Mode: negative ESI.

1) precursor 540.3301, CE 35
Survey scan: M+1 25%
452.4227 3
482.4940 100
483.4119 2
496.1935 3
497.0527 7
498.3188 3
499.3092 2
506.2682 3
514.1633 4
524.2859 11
Ion formula C25H51NO9P-; adduct and structure open. A better scan would help confirm this. Some main peaks are unassigned, so the spectrum may be mixed. Eluted at 92.8 min.

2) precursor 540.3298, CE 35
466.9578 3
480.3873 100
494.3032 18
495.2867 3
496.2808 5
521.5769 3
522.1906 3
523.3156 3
Ion formula C25H51NO9P-; adduct and structure open. A better scan would help confirm this. Some main peaks are unassigned, so the spectrum may be mixed. Eluted at 92.3 min.

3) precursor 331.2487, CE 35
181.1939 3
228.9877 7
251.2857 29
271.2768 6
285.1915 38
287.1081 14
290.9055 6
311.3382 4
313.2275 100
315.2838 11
Ion formula probably C18H35O5-. Another ion of the same compound would help confirm this. Some main peaks are unassigned, so the spectrum may be mixed. Eluted at 90.0 min.

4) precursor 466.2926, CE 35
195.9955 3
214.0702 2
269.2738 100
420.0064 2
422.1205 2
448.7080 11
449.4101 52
Ion formula probably C22H45NO7P-. A better scan would help confirm this. Eluted at 90.4 min.

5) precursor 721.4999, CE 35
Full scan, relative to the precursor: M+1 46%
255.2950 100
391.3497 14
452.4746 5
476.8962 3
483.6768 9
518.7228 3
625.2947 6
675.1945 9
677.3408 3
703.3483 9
Ion formula probably C38H74O10P-. A better scan would help confirm this. Some main peaks are unassigned, so the spectrum may be mixed. Eluted at 90.0 min.

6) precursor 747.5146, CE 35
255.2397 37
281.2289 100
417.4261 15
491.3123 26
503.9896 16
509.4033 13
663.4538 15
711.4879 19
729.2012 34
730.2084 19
Ion formula probably C40H76O10P-. A better scan would help confirm this. The spectrum may be mixed. Eluted at 91.9 min.

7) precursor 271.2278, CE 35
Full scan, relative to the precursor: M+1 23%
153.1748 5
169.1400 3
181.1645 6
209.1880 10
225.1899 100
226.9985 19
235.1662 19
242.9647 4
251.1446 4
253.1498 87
Ion formula probably C16H31O3-. Some main peaks are unassigned, so the spectrum may be mixed. Eluted at 92.0 min.

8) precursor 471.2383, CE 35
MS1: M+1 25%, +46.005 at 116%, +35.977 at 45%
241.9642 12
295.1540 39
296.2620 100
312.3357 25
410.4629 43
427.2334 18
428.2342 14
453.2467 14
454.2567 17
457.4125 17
Ion formula probably C27H35O7-. A better scan would help confirm this. Some main peaks are unassigned, so the spectrum may be mixed. Eluted at 91.3 min.

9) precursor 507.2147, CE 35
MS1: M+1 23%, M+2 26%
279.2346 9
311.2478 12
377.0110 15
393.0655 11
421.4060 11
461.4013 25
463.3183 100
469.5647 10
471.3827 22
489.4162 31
Ion formula probably C27H36ClO7-. Another ion of the same compound would help confirm this. Some main peaks are unassigned, so the spectrum may be mixed. Eluted at 92.5 min.

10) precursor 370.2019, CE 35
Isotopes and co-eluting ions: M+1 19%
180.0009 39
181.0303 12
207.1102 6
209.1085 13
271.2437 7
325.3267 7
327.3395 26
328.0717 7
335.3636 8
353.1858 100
Ion formula probably C22H28NO4-. A better scan would help confirm this. Some main peaks are unassigned, so the spectrum may be mixed. Eluted at 89.7 min.

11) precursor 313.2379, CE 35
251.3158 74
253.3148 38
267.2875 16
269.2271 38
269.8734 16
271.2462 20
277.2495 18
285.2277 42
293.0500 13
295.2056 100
Ion formula probably C18H33O4-. Some main peaks are unassigned, so the spectrum may be mixed. Eluted at 90.3 min.

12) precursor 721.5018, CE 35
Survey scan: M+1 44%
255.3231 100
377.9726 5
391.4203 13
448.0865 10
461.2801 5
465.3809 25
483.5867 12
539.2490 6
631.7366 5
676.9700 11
Ion formula probably C38H74O10P-. A better scan would help confirm this. Some main peaks are unassigned, so the spectrum may be mixed. Eluted at 91.1 min.

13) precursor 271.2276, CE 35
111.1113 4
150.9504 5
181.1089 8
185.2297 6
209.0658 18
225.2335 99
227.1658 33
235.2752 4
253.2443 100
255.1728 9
Ion formula probably C16H31O3-. Some main peaks are unassigned, so the spectrum may be mixed. Eluted at 90.6 min.

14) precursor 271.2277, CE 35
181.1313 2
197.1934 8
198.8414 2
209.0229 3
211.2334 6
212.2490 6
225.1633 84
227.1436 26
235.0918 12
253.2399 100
Ion formula probably C16H31O3-. Some main peaks are unassigned, so the spectrum may be mixed. Eluted at 92.6 min.

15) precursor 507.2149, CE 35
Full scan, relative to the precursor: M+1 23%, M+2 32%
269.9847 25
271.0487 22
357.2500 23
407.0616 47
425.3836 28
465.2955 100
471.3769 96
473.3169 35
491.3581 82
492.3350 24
Ion formula probably C27H36ClO7-. Another ion of the same compound would help confirm this. Some main peaks are unassigned, so the spectrum may be mixed. Eluted at 91.5 min.

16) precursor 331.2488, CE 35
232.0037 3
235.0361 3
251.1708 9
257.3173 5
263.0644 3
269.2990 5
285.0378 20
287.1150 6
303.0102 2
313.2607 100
Ion formula probably C18H35O5-. Another ion of the same compound would help confirm this. Some main peaks are unassigned, so the spectrum may be mixed. Eluted at 90.6 min.

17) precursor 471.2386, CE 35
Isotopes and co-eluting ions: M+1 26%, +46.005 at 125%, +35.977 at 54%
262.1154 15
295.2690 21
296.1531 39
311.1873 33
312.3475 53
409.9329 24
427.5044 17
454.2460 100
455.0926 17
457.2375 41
Ion formula probably C27H35O7-. A better scan would help confirm this. Some main peaks are unassigned, so the spectrum may be mixed. Eluted at 92.6 min.

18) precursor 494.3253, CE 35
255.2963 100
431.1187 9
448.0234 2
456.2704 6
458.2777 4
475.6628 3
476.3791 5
Ion formula probably C24H49NO7P-. A better scan would help confirm this. Some main peaks are unassigned, so the spectrum may be mixed. The spectrum may be mixed. Eluted at 91.6 min.

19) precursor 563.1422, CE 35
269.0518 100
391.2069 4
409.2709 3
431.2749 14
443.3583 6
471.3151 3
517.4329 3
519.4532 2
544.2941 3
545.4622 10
Ion formula probably C26H27O14-. A better scan would help confirm this. The spectrum may be mixed. Eluted at 92.5 min.
Peak formulas, by exact mass: 269.0518 C8H13O10-
Chance of each structure for C26H28O14 [M-H]-: Schaftoside, O=c1cc(-c2ccc(O)cc2)oc2c(C3OCC(O)C(O)C3O)c(O)c(C3OC(CO)C(O)C(O)C3O)c(O)c12, p=0.07; O=c1c(OC2OC(CO)C(O)C(O)C2OC2OCC(O)C(O)C2O)c(-c2ccccc2)oc2cc(O)cc(O)c12, p=0.03; something else, p=0.90

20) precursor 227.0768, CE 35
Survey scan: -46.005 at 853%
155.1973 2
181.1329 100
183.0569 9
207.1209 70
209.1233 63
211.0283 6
Ion formula probably C7H15O8-. Another ion of the same compound would help confirm this. Some main peaks are unassigned, so the spectrum may be mixed. Eluted at 90.3 min.

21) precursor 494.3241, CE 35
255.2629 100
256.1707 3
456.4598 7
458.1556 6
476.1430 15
Ion formula probably C24H49NO7P-. A better scan would help confirm this. Some main peaks are unassigned, so the spectrum may be mixed. The spectrum may be mixed. Eluted at 91.0 min.

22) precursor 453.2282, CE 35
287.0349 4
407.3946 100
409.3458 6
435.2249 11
Ion formula probably C27H33O6-. Another ion of the same compound would help confirm this. Some main peaks are unassigned, so the spectrum may be mixed. The spectrum may be mixed. Eluted at 91.5 min.

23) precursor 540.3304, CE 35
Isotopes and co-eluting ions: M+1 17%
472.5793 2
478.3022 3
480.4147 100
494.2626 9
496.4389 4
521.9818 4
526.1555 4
Ion formula C25H51NO9P-; adduct and structure open. A better scan would help confirm this. Some main peaks are unassigned, so the spectrum may be mixed. Eluted at 92.4 min.

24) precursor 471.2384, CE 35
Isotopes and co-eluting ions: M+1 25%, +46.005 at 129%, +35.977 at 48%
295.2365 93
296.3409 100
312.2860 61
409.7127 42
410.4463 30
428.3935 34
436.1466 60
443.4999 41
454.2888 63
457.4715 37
Ion formula probably C27H35O7-. Some main peaks are unassigned, so the spectrum may be mixed. Eluted at 91.3 min.

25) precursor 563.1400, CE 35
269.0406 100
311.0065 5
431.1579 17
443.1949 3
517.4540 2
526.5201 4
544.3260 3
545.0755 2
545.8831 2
Ion C26H27O14-, likely [M-H]- of C26H28O14; structure open. The spectrum may be mixed. Eluted at 90.1 min.
Chance of each structure for C26H28O14 [M-H]-: Apiin, O=c1cc(-c2ccc(O)cc2)oc2cc(OC3OC(CO)C(O)C(O)C3OC3OCC(O)(CO)C3O)cc(O)c12, p=0.08; O=c1cc(-c2ccc(O)cc2)oc2cc(OC3OC(CO)C(OC4OCC(O)(CO)C4O)C(O)C3O)cc(O)c12, p=0.05; O=c1cc(-c2ccc(OC3OC(CO)C(OC4OC(CO)C(O)C4O)C(O)C3O)cc2)oc2cc(O)cc(O)c12, p=0.04; something else, p=0.83

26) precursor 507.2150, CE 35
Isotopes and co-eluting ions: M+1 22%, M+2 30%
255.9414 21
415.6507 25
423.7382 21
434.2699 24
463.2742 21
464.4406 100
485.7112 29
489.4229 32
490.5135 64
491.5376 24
Ion formula probably C27H36ClO7-. Another ion of the same compound would help confirm this. Some main peaks are unassigned, so the spectrum may be mixed. Eluted at 91.4 min.

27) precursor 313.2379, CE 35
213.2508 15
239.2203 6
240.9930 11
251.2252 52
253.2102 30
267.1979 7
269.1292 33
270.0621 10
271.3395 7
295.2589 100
Ion formula probably C18H33O4-. Some main peaks are unassigned, so the spectrum may be mixed. Eluted at 91.7 min.

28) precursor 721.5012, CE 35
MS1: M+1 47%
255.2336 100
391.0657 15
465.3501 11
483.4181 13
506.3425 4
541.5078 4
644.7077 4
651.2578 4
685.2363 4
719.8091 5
Ion formula probably C38H74O10P-. Eluted at 90.5 min.
Peak formulas, by exact mass: 255.2336 C16H31O2-

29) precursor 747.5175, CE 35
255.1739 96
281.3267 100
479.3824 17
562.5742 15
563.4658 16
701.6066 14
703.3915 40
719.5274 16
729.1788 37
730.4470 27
Ion formula probably C40H76O10P-. Some main peaks are unassigned, so the spectrum may be mixed. The spectrum may be mixed. Eluted at 90.4 min.

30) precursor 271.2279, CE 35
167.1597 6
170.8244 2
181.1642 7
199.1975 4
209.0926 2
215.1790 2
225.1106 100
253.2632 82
Ion formula probably C16H31O3-. Some main peaks are unassigned, so the spectrum may be mixed. Eluted at 91.2 min.

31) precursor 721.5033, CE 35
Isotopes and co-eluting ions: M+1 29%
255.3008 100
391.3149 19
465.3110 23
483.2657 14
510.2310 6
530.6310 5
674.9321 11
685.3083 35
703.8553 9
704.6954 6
Ion formula probably C38H74O10P-. A better scan would help confirm this. Some main peaks are unassigned, so the spectrum may be mixed. Eluted at 92.3 min.

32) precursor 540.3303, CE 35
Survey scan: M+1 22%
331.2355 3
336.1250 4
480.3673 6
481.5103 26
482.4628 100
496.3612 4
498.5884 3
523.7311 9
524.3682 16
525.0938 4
Ion formula probably C25H51NO9P-. Some main peaks are unassigned, so the spectrum may be mixed. Eluted at 92.8 min.

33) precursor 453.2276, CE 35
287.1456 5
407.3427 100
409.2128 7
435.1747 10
Ion formula probably C27H33O6-. Another ion of the same compound would help confirm this. Some main peaks are unassigned, so the spectrum may be mixed. The spectrum may be mixed. Eluted at 92.7 min.

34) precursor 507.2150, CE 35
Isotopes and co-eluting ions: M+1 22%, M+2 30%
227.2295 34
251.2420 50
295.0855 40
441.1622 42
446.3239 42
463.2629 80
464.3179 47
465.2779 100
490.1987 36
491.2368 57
Ion formula probably C27H36ClO7-. Another ion of the same compound would help confirm this. Some main peaks are unassigned, so the spectrum may be mixed. Eluted at 91.4 min.

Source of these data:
Listed for the study as a whole: Petroselinum crispum, blank sample
Acquired on: LTQ-FT (Thermo Fisher Scientific)
Sample metadata: organism: Petroselinum crispum; treatment: cultivation shelf grown; cultivar: Paramount; tissue: root
Data set: LC-MS analysis of parsley
